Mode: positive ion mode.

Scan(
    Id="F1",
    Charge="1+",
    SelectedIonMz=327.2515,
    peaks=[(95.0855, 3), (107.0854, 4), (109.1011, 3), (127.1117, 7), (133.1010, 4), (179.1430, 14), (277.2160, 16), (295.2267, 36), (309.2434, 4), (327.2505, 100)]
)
Precursor loses CH4O to 295.2267. Low-mass fragments fit 127.1117 C8H15O+, 109.1011 C8H13+, 107.0854 C8H11+, 95.0855 C7H11+. Formula: undetermined. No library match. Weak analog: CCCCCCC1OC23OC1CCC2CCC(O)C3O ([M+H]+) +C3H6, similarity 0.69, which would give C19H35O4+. Retention time: 10.7 min.

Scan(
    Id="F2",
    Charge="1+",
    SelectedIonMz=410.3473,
    peaks=[(85.1012, 20, "C6H13+"), (89.0597, 100), (95.0854, 5, "C7H11+"), (133.0858, 48), (151.0966, 4, "C6H15O4+"), (177.1123, 10), (195.1220, 5, "C8H19O5+"), (239.1486, 22, "C10H23O6+"), (243.2317, 5), (393.3210, 27, "C21H45O6+ (NH3 lost)")]
)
[M+NH4]+ of C21H44O6; a weak lead is 2-[2-[2-[2-(2-undecoxyethoxy)ethoxy]ethoxy]ethoxy]ethanol, CCCCCCCCCCCOCCOCCOCCOCCOCCO or something close to it. (p = 0.64). Retention time: 10.7 min.
Possible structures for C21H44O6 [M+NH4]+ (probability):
- 2-[2-[2-[2-(2-undecoxyethoxy)ethoxy]ethoxy]ethoxy]ethanol, CCCCCCCCCCCOCCOCCOCCOCCOCCO, p=64%
- CC(C)CCCCCCCCOCCOCCOCCOCCOCCO, p=5%
- not listed, p=31%

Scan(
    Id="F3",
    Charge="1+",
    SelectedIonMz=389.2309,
    peaks=[(95.0854, 8, "C7H11+"), (107.0856, 9, "C8H11+"), (109.1013, 7, "C8H13+"), (119.0855, 7, "C9H11+"), (121.1014, 7, "C9H13+"), (133.0648, 14, "C9H9O+"), (133.1014, 8, "C10H13+"), (263.1252, 19), (371.2195, 11), (389.2310, 100, "C23H33O5+ (precursor)")]
)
Ion formula C23H33O5+; adduct and structure open. A better scan would help confirm this. (p = 0.95). Retention time: 10.4 min.

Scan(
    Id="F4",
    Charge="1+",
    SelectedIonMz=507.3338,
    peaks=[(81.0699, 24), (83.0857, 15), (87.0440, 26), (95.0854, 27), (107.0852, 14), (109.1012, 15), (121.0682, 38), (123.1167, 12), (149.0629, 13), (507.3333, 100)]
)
Low-mass fragments fit 123.1167 C9H15+, 109.1012 C8H13+, 107.0852 C8H11+, 95.0854 C7H11+, 87.0440 C4H7O2+, 83.0857 C6H11+, 81.0699 C6H9+. Candidate ion formulas, none certain: C26H51O7S+ (score 0.16, explains 91%). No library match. Retention time: 10.6 min.

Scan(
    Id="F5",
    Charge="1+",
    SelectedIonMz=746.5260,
    peaks=[(81.0698, 6, "C6H9+"), (86.0968, 6), (89.0597, 21, "C4H9O2+"), (104.1070, 52), (132.1016, 16), (133.0860, 8, "C6H13O3+"), (145.1004, 6, "C11H13+"), (227.2003, 100, "C14H27O2+"), (271.2263, 6, "C16H31O3+"), (622.6105, 6)]
)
Best ion formula, uncertain: C36H76NO14+. (p = 0.84). Retention time: 10.6 min.

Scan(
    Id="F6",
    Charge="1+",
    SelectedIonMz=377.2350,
    peaks=[(81.0701, 9, "C6H9+"), (85.1012, 13, "C6H13+"), (87.0440, 12, "C4H7O2+"), (95.0855, 9, "C7H11+"), (105.0005, 54, "C3H5O2S+"), (107.0854, 8, "C8H11+"), (119.0161, 100, "C4H7O2S+"), (191.0372, 10, "C7H11O4S+"), (345.2437, 9), (377.2299, 15)]
)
C19H37O5S+; most likely C19H36O5S as [M+H]+. No structure assigned. Likely class: Carboxylic acids and derivatives. A better scan would help confirm this. (p = 0.86). Retention time: 10.8 min.

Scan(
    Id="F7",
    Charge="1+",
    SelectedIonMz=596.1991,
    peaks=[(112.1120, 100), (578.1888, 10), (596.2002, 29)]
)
Precursor loses H2O to 578.1888. Low-mass fragments fit 112.1120 C7H14N+. Formula: undetermined. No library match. Retention time: 10.3 min.

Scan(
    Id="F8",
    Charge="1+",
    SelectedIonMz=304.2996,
    peaks=[(91.0541, 44, "C7H7+"), (212.2371, 27, "C14H30N+ (C7H8 lost)"), (304.2997, 100, "C21H38N+ (precursor)")]
)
Benzododecinium, CCCCCCCCCCCC[N+](C)(C)Cc1ccccc1 or a close isomer (C21H38N, [M]+). (p = 0.97). Retention time: 10.2 min.
Possible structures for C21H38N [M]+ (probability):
- Benzododecinium, CCCCCCCCCCCC[N+](C)(C)Cc1ccccc1, p=97%
- not listed, p=3%

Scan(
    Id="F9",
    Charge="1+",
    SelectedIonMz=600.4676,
    peaks=[(85.1013, 18, "C6H13+"), (87.0441, 6, "C4H7O2+"), (89.0597, 100, "C4H9O2+"), (97.1012, 5, "C7H13+"), (117.0910, 8, "C6H13O2+"), (133.0859, 53, "C6H13O3+"), (177.1122, 16, "C8H17O4+"), (257.2478, 7, "C16H33O2+"), (583.4404, 5, "C30H63O10+ (NH3 lost)")]
)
[M+NH4]+ of C30H62O10; a weak lead is CCCCCCCCCCOCC(C)OCC(C)OCCOCCOCCOCCOCCOCCOCCO or something close to it. (p = 0.50). Retention time: 10.9 min.
Possible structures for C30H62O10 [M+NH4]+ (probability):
- CCCCCCCCCCOCC(C)OCC(C)OCCOCCOCCOCCOCCOCCOCCO, p=50%
- Polidocanol, CCCCCCCCCCCCOCCOCCOCCOCCOCCOCCOCCOCCOCCO, p=3%
- not listed, p=47%

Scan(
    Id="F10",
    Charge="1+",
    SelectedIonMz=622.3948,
    peaks=[(81.0702, 6, "C6H9+"), (98.0601, 7, "C5H8NO+"), (116.0702, 8, "C5H10NO2+"), (130.0862, 13, "C6H12NO2+"), (144.0655, 19, "C6H10NO3+"), (148.0967, 21, "C6H14NO3+"), (158.0813, 100, "C7H12NO3+"), (184.0737, 5), (218.1024, 54, "C9H16NO5+"), (622.3989, 32, "C34H56NO9+ (precursor)")]
)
Best ion formula, uncertain: C34H56NO9+. This ion alone may not settle the call. (p = 0.83). Retention time: 10.8 min.

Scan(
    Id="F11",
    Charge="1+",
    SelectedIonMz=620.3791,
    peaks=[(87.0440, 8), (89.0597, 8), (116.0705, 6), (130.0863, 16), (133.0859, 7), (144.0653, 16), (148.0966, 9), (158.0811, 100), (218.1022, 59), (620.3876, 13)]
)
Candidate ion formulas, none certain: C34H54NO9+ (score 0.81, explains 100%). Assuming C34H54NO9+: main product ions: 218.1022 C9H16NO5+, 158.0811 C7H12NO3+, 87.0440 C4H7O2+. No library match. Retention time: 10.4 min.

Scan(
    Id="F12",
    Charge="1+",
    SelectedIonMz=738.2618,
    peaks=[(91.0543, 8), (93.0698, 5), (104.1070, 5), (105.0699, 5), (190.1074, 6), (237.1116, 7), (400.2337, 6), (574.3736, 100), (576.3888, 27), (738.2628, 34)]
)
Low-mass fragments fit 93.0698 C7H9+, 91.0543 C7H7+. Formula: undetermined. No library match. Retention time: 10.7 min.

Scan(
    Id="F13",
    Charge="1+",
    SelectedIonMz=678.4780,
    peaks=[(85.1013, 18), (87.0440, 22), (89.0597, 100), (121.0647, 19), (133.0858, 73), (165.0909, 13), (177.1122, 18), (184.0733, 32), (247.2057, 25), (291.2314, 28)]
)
Low-mass fragments fit 165.0909 C10H13O2+, 133.0858 C6H13O3+, 121.0647 C8H9O+, 89.0597 C4H9O2+, 87.0440 C4H7O2+, 85.1013 C6H13+. Formula: undetermined. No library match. Retention time: 10.7 min.

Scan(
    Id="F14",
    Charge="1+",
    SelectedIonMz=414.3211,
    peaks=[(85.1013, 23, "C6H13+"), (89.0597, 51), (93.0699, 9, "C7H9+"), (121.0647, 68, "C8H9O+"), (133.0858, 27), (151.0754, 27, "C9H11O2+"), (165.0910, 44, "C10H13O2+"), (209.1169, 12, "C12H17O3+"), (226.1805, 8, "C13H24NO2+"), (271.1539, 100, "C14H23O5+")]
)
C23H44NO5+; most likely C23H40O5 as [M+NH4]+. No structure assigned. (p = 0.98). Retention time: 10.7 min.
Possible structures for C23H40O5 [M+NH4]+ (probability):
- CCCCCCC(C)(C)c1ccc(OCCOCCOCCOCCO)cc1, p=30%
- not listed, p=70%

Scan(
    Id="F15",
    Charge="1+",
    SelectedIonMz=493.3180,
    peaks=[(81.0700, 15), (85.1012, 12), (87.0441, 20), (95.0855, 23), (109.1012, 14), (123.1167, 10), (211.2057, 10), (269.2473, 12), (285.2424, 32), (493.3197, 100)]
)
Low-mass fragments fit 123.1167 C9H15+, 109.1012 C8H13+, 95.0855 C7H11+, 87.0441 C4H7O2+, 85.1012 C6H13+, 81.0700 C6H9+. Formula: undetermined. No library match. Retention time: 10.2 min.

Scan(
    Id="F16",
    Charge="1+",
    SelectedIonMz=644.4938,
    peaks=[(85.1013, 16, "C6H13+"), (87.0439, 8, "C4H7O2+"), (89.0598, 100, "C4H9O2+"), (117.0909, 8, "C6H13O2+"), (130.0866, 5), (133.0860, 52, "C6H13O3+"), (177.1120, 17, "C8H17O4+"), (257.2479, 6, "C16H33O2+")]
)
[M+NH4]+ of C32H66O11; a weak lead is CCCCCCCCCCCCOCCOCCOCCOCCOCCOCCOCCOCCOCCOCCO or something close to it. Likely class: Organooxygen compounds. (p = 0.65). Retention time: 10.9 min.
Possible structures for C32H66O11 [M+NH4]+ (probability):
- CCCCCCCCCCCCOCCOCCOCCOCCOCCOCCOCCOCCOCCOCCO, p=65%
- CC(C)CC(C)CC(CC(C)C)OCCOCCOCCOCCOCCOCCOCCOCCOCCOCCO, p=3%
- not listed, p=32%

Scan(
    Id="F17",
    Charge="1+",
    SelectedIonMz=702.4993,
    peaks=[(89.0596, 13, "C4H9O2+"), (95.0854, 5, "C7H11+"), (107.0856, 4, "C8H11+"), (133.0860, 11, "C6H13O3+"), (159.1180, 4), (227.2004, 100, "C14H27O2+")]
)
[M+NH4]+ of C34H68O13; a weak lead is CCCCCCCCCCCC(=O)OCCOCCOCCOCCOCCOCCOCCOCCOCCOCCOCCO or something close to it. (p = 0.66). Retention time: 10.6 min.
Possible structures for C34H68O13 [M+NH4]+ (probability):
- CCCCCCCCCCCC(=O)OCCOCCOCCOCCOCCOCCOCCOCCOCCOCCOCCO, p=66%
- not listed, p=34%

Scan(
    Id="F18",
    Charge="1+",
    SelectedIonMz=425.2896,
    peaks=[(81.0700, 28, "C6H9+"), (95.0854, 25, "C7H11+"), (109.1012, 63, "C8H13+"), (123.1167, 50, "C9H15+"), (137.0960, 75, "C9H13O+"), (141.1272, 100, "C9H17O+"), (153.0909, 35, "C9H13O2+"), (193.1223, 96, "C12H17O2+"), (267.1586, 60, "C15H23O4+"), (285.1692, 38, "C15H25O5+")]
)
C24H41O6+; most likely C24H40O6 as [M+H]+. No structure assigned. (p = 0.70). Retention time: 10.5 min.

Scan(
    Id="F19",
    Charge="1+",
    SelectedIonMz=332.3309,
    peaks=[(91.0542, 21, "C7H7+"), (119.0855, 100, "C9H11+"), (136.1119, 12, "C9H14N+"), (212.2372, 14, "C14H30N+"), (240.2682, 6, "C16H34N+ (C7H8 lost)"), (314.2767, 5), (332.3315, 78, "C23H42N+ (precursor)")]
)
[M]+ of C23H42N; a weak lead is dodecyl-[(4-ethylphenyl)methyl]-dimethylazanium, CCCCCCCCCCCC[N+](C)(C)Cc1ccc(CC)cc1 or something close to it. (p = 0.69). Retention time: 10.6 min.
Possible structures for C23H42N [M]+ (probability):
- dodecyl-[(4-ethylphenyl)methyl]-dimethylazanium, CCCCCCCCCCCC[N+](C)(C)Cc1ccc(CC)cc1, p=69%
- not listed, p=31%

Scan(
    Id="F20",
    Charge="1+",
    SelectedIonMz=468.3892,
    peaks=[(85.1013, 17, "C6H13+"), (89.0598, 100), (133.0859, 49), (177.1122, 15), (257.2476, 7, "C16H33O2+"), (283.1753, 11, "C12H27O7+"), (451.3631, 16, "C24H51O7+ (NH3 lost)")]
)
C24H54NO7+; most likely C24H50O7 as [M+NH4]+. No structure assigned. Likely class: Organooxygen compounds. (p = 0.82). Retention time: 10.9 min.
Possible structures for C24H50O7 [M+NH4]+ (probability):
- Hexaethylene glycol monododecyl ether, CCCCCCCCCCCCOCCOCCOCCOCCOCCOCCO, p=38%
- CCCCCCCCCCC(C)OCCOCCOCCOCCOCCOCCO (in silico), p=5%
- not listed, p=57%

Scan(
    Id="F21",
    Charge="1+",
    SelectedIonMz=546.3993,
    peaks=[(85.1012, 26, "C6H13+"), (89.0597, 100), (121.0647, 39, "C8H9O+"), (133.0858, 75), (165.0909, 30, "C10H13O2+"), (177.1123, 18), (247.2058, 23, "C17H27O+"), (291.2316, 43, "C19H31O2+"), (403.2332, 16, "C20H35O8+"), (529.3730, 19, "C29H53O8+ (NH3 lost)")]
)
[M+NH4]+ of C29H52O8; a weak lead is CCCCCCCCCc1ccc(OCCOCCOCCOCCOCCOCCOCCO)cc1 or something close to it. (p = 0.52). Retention time: 10.7 min.
Possible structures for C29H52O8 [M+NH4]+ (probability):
- CCCCCCCCCc1ccc(OCCOCCOCCOCCOCCOCCOCCO)cc1, p=22%
- CCCCCCC(C)(C)c1ccc(OCCOCCOCCOCCOCCOCCOCCO)cc1, p=18%
- not listed, p=60%

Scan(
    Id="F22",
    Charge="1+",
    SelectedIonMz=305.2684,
    peaks=[(85.1012, 25, "C6H13+"), (89.0597, 100), (91.0542, 7, "C7H7+"), (107.0702, 9, "C4H11O3+"), (109.1012, 4, "C8H13+"), (121.1011, 14, "C9H13+"), (123.1168, 7, "C9H15+"), (133.0859, 19), (151.0964, 30, "C6H15O4+"), (273.1848, 7)]
)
[M+H]+ of C17H36O4; a weak lead is 2-[2-(2-undecoxyethoxy)ethoxy]ethanol, CCCCCCCCCCCOCCOCCOCCO or something close to it. (p = 0.68). Retention time: 10.7 min.
Possible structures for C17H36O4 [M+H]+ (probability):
- 2-[2-(2-undecoxyethoxy)ethoxy]ethanol, CCCCCCCCCCCOCCOCCOCCO, p=68%
- 2-[2-[2-(8-methyldecoxy)ethoxy]ethoxy]ethanol, CCC(C)CCCCCCCOCCOCCOCCO, p=3%
- not listed, p=29%

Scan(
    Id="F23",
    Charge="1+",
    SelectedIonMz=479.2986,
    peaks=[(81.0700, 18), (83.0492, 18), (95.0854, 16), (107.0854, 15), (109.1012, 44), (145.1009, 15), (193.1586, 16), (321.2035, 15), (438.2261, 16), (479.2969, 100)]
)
Candidate ion formulas, none certain: C27H43O7+ (score 0.58, explains 90%). Assuming C27H43O7+: fragment formulas: 193.1586 C13H21O+, 145.1009 C11H13+, 109.1012 C8H13+, 107.0854 C8H11+, 95.0854 C7H11+, 83.0492 C5H7O+, 81.0700 C6H9+. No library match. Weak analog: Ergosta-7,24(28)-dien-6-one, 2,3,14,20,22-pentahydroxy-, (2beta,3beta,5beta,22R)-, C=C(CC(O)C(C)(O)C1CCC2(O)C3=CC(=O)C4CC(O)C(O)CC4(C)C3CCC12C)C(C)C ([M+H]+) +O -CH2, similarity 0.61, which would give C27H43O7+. Retention time: 10.3 min.

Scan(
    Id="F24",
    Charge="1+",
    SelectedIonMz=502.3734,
    peaks=[(85.1012, 23, "C6H13+"), (89.0597, 100), (121.0647, 54, "C8H9O+"), (133.0858, 71), (165.0910, 43, "C10H13O2+"), (177.1123, 22), (247.2058, 25, "C17H27O+"), (291.2319, 42), (359.2064, 45, "C18H31O7+"), (485.3475, 25, "C27H49O7+ (NH3 lost)")]
)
[M+NH4]+ of C27H48O7; a weak lead is CCCCCCCCCc1ccc(OCCOCCOCCOCCOCCOCCO)cc1 or something close to it. Likely class: Benzene and substituted derivatives. (p = 0.51). Retention time: 10.7 min.
Possible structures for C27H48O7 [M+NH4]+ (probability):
- CCCCCCC(C)(C)c1ccc(OCCOCCOCCOCCOCCOCCO)cc1, p=21%
- CCCCCCCCCc1ccc(OCCOCCOCCOCCOCCOCCO)cc1, p=14%
- not listed, p=65%

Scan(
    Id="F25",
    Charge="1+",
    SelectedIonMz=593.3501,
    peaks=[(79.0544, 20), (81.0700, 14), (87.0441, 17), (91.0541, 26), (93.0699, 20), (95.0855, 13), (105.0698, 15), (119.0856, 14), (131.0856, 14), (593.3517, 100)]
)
Low-mass fragments fit 131.0856 C10H11+, 119.0856 C9H11+, 105.0698 C8H9+, 95.0855 C7H11+, 93.0699 C7H9+, 91.0541 C7H7+, 87.0441 C4H7O2+, 81.0700 C6H9+, 79.0544 C6H7+. Candidate ion formulas, none certain: C33H53O7S+ (score 0.14, explains 100%); C27H54NaO12+ (score 0.09, explains 97%). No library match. Retention time: 10.5 min.

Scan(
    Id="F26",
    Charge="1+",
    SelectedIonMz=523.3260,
    peaks=[(81.0701, 26, "C6H9+"), (95.0856, 34, "C7H11+"), (109.1013, 43, "C8H13+"), (149.0963, 27, "C10H13O+"), (245.1546, 23), (299.2010, 40, "C20H27O2+"), (371.2246, 23), (437.2700, 30), (455.2794, 100, "C28H39O5+ (CH8O3 lost)"), (473.2906, 49, "C28H41O6+ (CH6O2 lost)")]
)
Best ion formula, uncertain: C29H47O8+. (p = 0.72). Retention time: 10.9 min.

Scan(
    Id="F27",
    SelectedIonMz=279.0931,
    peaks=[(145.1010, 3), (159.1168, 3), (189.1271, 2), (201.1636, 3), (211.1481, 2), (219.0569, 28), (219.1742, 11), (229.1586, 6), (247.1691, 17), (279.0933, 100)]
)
Ion formula C18H16OP+; adduct and structure open. Retention time: 10.3 min.

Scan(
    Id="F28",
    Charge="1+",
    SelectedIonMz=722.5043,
    peaks=[(85.1013, 21, "C6H13+"), (87.0443, 20, "C4H7O2+"), (89.0597, 100, "C4H9O2+"), (121.0648, 14, "C8H9O+"), (133.0860, 63, "C6H13O3+"), (147.0806, 11, "C10H11O+"), (177.1126, 16, "C8H17O4+"), (247.2059, 22, "C17H27O+"), (259.1689, 18, "C17H23O2+"), (291.2325, 27, "C19H31O2+")]
)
[M+NH4]+ of C37H68O12; a weak lead is CCCCCCCCCc1ccc(OCCOCCOCCOCCOCCOCCOCCOCCOCCOCCOCCO)cc1 or something close to it. Likely class: Phenol ethers. (p = 0.52). Retention time: 10.7 min.
Possible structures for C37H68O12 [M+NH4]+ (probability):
- CCCCCCCCCc1ccc(OCCOCCOCCOCCOCCOCCOCCOCCOCCOCCOCCO)cc1, p=37%
- CCCCCCC(C)(C)c1ccc(OCCOCCOCCOCCOCCOCCOCCOCCOCCOCCOCCO)cc1, p=11%
- CCC(C)CCC(CC)c1ccc(OCCOCCOCCOCCOCCOCCOCCOCCOCCOCCOCCO)cc1, p=6%
- not listed, p=46%

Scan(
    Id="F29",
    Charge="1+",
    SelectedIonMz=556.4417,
    peaks=[(85.1013, 19, "C6H13+"), (87.0441, 5, "C4H7O2+"), (89.0598, 100, "C4H9O2+"), (97.1013, 4, "C7H13+"), (117.0910, 6, "C6H13O2+"), (133.0859, 55, "C6H13O3+"), (177.1122, 18, "C8H17O4+"), (257.2477, 7, "C16H33O2+"), (371.2276, 4, "C16H35O9+"), (539.4156, 7, "C28H59O9+ (NH3 lost)")]
)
[M+NH4]+ of C28H58O9; a weak lead is Octaethylene glycol monododecyl ether, CCCCCCCCCCCCOCCOCCOCCOCCOCCOCCOCCOCCO or something close to it. (p = 0.58). Retention time: 10.9 min.
Possible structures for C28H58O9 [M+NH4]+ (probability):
- Octaethylene glycol monododecyl ether, CCCCCCCCCCCCOCCOCCOCCOCCOCCOCCOCCOCCO, p=58%
- not listed, p=42%

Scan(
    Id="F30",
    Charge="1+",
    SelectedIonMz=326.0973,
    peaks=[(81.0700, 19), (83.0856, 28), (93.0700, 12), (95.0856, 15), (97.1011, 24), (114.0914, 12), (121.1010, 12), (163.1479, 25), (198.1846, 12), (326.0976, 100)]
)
Low-mass fragments fit 121.1010 C9H13+, 114.0914 C6H12NO+, 97.1011 C7H13+, 95.0856 C7H11+, 93.0700 C7H9+, 83.0856 C6H11+, 81.0700 C6H9+. Formula: undetermined. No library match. Retention time: 10.2 min.

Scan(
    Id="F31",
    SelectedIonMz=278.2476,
    peaks=[(81.0700, 94, "C6H9+"), (93.0700, 34, "C7H9+"), (95.0855, 100, "C7H11+"), (107.0853, 31, "C8H11+"), (109.1011, 56, "C8H13+"), (121.1012, 37, "C9H13+"), (135.1168, 38, "C10H15+"), (243.2105, 46, "C18H27+ (H2O + NH3 lost)"), (261.2210, 64, "C18H29O+ (NH3 lost)"), (278.2486, 32, "C18H32NO+ (precursor)")]
)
Likely the lipid FA 18:3 amide (C18H31NO, [M+H]+). (p = 0.75). Retention time: 10.4 min.

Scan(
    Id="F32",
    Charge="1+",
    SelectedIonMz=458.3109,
    peaks=[(81.0700, 11, "C6H9+"), (95.0855, 12, "C7H11+"), (107.0855, 10, "C8H11+"), (112.1120, 61), (123.1165, 14, "C9H15+"), (125.0960, 54, "C8H13O+"), (141.1273, 71, "C9H17O+"), (153.0909, 100, "C9H13O2+"), (154.1226, 46, "C9H16NO+"), (171.1017, 28, "C9H15O3+")]
)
Best ion formula, uncertain: C24H44NO7+. (p = 0.84). Retention time: 10.4 min.

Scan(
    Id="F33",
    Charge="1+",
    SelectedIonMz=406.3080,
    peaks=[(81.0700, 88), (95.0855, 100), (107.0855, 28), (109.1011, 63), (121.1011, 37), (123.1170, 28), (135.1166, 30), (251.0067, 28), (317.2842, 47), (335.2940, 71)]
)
Low-mass fragments fit 135.1166 C10H15+, 123.1170 C9H15+, 121.1011 C9H13+, 109.1011 C8H13+, 107.0855 C8H11+, 95.0855 C7H11+, 81.0700 C6H9+. Candidate ion formulas, none certain: C21H45NO4P+ (score 0.42, explains 84%). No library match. Retention time: 10.6 min.

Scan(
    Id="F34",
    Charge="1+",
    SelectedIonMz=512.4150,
    peaks=[(85.1013, 18, "C6H13+"), (89.0598, 100, "C4H9O2+"), (97.1012, 5, "C7H13+"), (117.0910, 6, "C6H13O2+"), (133.0859, 53, "C6H13O3+"), (177.1122, 16, "C8H17O4+"), (257.2476, 7, "C16H33O2+"), (327.2013, 7, "C14H31O8+"), (495.3893, 12, "C26H55O8+ (NH3 lost)")]
)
Likely Dodecylheptaglycol, CCCCCCCCCCCCOCCOCCOCCOCCOCCOCCOCCO or a close isomer (C26H54O8, [M+NH4]+). (p = 0.70). Retention time: 10.9 min.
Possible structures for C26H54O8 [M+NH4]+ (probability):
- Dodecylheptaglycol, CCCCCCCCCCCCOCCOCCOCCOCCOCCOCCOCCO, p=70%
- not listed, p=30%

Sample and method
Source given for the study: environmental samples
MS platform: Q Exactive
Extract: solid phase extraction (PPL), methanol
Material: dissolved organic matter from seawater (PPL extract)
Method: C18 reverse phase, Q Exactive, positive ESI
Title: Lab ETNP 2017 and 2018
Keywords: DOM, marine metabolomes
